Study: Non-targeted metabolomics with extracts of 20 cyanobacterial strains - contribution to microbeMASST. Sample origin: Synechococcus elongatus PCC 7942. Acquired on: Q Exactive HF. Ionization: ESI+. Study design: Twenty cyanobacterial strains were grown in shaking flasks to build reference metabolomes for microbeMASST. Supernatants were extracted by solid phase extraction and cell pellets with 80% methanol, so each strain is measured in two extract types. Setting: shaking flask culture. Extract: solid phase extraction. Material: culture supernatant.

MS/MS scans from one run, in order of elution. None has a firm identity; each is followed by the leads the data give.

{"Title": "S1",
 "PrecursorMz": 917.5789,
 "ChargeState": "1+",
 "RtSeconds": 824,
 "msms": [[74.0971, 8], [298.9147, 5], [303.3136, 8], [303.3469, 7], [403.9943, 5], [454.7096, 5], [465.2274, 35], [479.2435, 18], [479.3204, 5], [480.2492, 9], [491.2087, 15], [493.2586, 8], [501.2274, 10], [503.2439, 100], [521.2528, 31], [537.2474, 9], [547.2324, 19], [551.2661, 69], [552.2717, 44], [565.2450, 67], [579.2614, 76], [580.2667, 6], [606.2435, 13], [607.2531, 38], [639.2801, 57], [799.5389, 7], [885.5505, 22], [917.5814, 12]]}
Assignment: Assigned ions: 579.2614 C34H35N4O5+, 565.2450 C33H33N4O5+, 551.2661 C33H35N4O4+. Ion formula probably C56H77N4O7+.
Possible structures for C56H76N4O7 [M+H]+ (probability): C=Cc1c(C)c2cc3nc(c4c5nc(cc6[nH]c(cc1[nH]2)c(C)c6CC)C(C)=C5C(=O)OC4(OC)C(=O)OC)C(CCC(=O)OCC=C(C)CCCC(C)CCCC(C)CCCC(C)C)C3C (0.27); C=Cc1c2[nH]c(c1C)C=C1N=C(C(=C(O)C(=O)OC)C3=NC(=CC4=NC(=C2)C(C)=C4CC)C(C)=C3C(=O)OC)C(CCC(=O)OCC=C(C)CCCC(C)CCCC(C)CCCC(C)C)C1C (0.04); other (0.69)

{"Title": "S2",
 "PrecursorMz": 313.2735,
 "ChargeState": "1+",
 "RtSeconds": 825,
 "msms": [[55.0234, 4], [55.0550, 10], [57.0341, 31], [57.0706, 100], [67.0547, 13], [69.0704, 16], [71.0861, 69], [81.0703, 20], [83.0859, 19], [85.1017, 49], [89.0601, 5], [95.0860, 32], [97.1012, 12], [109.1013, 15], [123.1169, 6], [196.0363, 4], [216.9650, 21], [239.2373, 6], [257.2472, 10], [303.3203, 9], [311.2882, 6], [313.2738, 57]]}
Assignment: Peaks explained: 95.0860 C7H11+, 85.1017 C6H13+, 81.0703 C6H9+, 71.0861 C5H11+, 57.0706 C4H9+, 57.0341 C3H5O+. Likely the lipid MG 16:0 (C19H38O4, [M+H-H2O]+).

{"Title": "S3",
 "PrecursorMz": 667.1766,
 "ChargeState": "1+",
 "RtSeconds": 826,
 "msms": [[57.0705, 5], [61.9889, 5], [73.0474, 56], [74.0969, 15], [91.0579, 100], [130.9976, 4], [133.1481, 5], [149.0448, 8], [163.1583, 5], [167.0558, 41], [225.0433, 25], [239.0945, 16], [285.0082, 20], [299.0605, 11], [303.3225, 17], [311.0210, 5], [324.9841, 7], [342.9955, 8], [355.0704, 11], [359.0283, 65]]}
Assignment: Reads as siloxane background ion.

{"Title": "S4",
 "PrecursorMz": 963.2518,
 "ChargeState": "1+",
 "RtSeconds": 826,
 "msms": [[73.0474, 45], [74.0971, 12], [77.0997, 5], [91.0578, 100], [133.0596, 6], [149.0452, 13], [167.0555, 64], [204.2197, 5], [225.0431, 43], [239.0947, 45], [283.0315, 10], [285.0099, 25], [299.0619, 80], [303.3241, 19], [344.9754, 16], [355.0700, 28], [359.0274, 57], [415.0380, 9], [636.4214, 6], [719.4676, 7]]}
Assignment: Reads as siloxane background ion.

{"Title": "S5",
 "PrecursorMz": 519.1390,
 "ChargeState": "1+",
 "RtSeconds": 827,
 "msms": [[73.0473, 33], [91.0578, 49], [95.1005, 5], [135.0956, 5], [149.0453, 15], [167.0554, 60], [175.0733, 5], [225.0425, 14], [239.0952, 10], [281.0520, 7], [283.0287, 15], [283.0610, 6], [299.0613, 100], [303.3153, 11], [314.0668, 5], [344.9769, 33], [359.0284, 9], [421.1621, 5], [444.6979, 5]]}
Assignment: Reads as siloxane background ion.

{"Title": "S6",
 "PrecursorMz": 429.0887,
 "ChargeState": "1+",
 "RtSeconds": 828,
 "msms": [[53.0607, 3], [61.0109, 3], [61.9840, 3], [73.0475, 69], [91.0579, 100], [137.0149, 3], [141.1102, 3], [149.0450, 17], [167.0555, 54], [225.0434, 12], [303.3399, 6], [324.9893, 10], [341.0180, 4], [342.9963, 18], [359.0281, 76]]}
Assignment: Reads as siloxane background ion.

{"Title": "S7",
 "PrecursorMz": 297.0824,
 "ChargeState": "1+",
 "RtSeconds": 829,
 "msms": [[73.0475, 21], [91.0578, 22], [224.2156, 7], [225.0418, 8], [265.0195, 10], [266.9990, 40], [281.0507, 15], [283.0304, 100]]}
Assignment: Likely iron adduct ion: FeC10H25O4S+.

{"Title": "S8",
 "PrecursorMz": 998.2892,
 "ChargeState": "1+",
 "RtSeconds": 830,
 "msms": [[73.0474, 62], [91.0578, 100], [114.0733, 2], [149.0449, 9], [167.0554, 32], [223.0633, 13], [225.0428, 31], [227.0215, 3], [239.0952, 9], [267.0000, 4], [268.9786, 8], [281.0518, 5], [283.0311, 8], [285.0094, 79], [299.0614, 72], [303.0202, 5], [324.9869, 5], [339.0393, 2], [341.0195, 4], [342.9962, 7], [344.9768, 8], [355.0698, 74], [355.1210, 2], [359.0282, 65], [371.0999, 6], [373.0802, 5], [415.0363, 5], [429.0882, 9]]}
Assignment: Reads as siloxane background ion.

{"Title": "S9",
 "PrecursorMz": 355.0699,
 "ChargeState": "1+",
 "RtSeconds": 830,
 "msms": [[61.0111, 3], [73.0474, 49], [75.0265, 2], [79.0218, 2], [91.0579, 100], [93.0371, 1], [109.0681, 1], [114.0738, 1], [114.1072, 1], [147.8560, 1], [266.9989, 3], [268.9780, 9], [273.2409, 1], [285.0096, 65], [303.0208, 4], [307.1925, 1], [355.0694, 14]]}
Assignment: Reads as siloxane background ion.

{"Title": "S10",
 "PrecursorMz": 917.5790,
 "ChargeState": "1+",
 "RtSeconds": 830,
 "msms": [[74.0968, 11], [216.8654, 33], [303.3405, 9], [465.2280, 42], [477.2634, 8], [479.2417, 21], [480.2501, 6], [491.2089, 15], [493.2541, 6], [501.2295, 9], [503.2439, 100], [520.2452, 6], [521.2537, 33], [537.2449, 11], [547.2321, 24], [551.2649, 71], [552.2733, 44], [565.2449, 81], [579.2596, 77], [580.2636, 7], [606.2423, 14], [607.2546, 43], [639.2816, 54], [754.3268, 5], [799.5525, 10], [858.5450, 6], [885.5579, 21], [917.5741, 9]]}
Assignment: Fragment formulas: 565.2449 C33H33N4O5+, 503.2439 C31H35O6+. Ion formula probably C56H77N4O7+.
Possible structures for C56H76N4O7 [M+H]+ (probability): C=Cc1c(C)c2cc3nc(c4c5nc(cc6[nH]c(cc1[nH]2)c(C)c6CC)C(C)=C5C(=O)OC4(OC)C(=O)OC)C(CCC(=O)OCC=C(C)CCCC(C)CCCC(C)CCCC(C)C)C3C (0.27); C=Cc1c2[nH]c(c1C)C=C1N=C(C(=C(O)C(=O)OC)C3=NC(=CC4=NC(=C2)C(C)=C4CC)C(C)=C3C(=O)OC)C(CCC(=O)OCC=C(C)CCCC(C)CCCC(C)CCCC(C)C)C1C (0.04); other (0.69)

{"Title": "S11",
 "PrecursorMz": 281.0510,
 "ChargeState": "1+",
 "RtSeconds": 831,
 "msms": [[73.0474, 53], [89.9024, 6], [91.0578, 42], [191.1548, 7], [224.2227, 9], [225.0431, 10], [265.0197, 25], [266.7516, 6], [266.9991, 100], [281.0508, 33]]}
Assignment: Reads as siloxane background ion.

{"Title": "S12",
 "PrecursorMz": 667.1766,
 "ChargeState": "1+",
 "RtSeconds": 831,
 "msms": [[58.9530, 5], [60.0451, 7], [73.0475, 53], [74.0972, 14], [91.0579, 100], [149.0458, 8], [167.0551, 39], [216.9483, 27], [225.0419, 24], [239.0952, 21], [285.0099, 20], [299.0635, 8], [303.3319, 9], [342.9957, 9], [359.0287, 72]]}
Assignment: Reads as siloxane background ion.

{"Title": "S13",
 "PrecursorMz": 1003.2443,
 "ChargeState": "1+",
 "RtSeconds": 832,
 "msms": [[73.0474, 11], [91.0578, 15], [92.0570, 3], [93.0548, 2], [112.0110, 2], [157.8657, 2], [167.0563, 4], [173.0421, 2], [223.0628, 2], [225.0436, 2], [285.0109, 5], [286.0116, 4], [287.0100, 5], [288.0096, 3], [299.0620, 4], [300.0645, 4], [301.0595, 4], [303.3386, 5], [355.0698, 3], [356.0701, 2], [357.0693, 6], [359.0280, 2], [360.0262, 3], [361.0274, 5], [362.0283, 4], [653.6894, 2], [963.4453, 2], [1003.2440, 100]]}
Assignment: Fragments with one fitting formula: 167.0563 C6H7N4O2+, 93.0548 C3H9O3+.

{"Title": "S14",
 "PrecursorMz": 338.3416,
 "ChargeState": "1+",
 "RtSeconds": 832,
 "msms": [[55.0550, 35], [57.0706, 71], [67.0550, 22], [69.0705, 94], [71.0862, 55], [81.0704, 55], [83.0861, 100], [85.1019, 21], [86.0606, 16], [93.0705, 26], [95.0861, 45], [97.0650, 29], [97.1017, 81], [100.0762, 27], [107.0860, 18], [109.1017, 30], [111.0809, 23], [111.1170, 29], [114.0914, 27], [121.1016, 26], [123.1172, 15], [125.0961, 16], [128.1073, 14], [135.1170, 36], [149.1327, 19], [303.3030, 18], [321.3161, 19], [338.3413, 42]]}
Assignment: Assigned ions: 83.0861 C6H11+, 69.0705 C5H9+. Ion C22H44NO+, likely [M+H]+ of C22H43NO; structure open. Class: Fatty Acyls.

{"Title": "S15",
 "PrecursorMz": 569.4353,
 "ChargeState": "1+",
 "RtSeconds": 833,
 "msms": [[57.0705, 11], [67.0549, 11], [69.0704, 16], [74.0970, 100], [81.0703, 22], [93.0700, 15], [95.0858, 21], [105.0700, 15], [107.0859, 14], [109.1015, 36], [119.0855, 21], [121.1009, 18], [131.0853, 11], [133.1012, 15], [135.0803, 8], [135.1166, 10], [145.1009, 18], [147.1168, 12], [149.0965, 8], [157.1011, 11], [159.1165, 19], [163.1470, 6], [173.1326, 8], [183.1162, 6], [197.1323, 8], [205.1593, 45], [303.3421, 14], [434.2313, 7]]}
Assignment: The ion is C40H57O2+. Class: Prenol lipids. This scan alone may not settle the call.

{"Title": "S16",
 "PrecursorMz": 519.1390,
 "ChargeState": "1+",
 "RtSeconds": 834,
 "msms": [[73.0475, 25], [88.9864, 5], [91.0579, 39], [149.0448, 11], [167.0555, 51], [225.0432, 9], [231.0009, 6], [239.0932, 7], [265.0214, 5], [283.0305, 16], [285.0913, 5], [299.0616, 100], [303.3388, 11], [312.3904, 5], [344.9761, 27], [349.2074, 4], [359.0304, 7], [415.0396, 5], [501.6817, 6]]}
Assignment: Reads as siloxane background ion.

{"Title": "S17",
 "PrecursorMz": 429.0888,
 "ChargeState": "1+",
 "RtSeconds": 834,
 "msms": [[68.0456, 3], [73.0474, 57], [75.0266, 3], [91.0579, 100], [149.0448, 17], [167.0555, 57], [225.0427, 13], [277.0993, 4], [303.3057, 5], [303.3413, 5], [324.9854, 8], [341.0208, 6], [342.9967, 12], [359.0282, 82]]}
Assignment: Reads as siloxane background ion.

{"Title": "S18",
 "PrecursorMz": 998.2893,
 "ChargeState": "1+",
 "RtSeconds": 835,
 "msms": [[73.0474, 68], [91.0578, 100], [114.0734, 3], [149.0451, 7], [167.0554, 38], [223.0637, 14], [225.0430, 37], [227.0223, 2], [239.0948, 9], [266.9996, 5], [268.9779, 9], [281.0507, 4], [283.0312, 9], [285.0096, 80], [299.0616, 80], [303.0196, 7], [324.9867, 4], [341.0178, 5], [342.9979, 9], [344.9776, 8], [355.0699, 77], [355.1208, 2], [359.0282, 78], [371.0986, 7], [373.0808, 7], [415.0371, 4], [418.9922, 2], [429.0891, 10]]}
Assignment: Reads as siloxane background ion.

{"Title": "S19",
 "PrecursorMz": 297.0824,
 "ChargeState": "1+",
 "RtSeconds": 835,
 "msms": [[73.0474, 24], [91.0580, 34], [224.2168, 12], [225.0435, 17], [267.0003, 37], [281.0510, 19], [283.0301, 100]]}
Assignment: Likely iron adduct ion: FeC10H25O4S+.
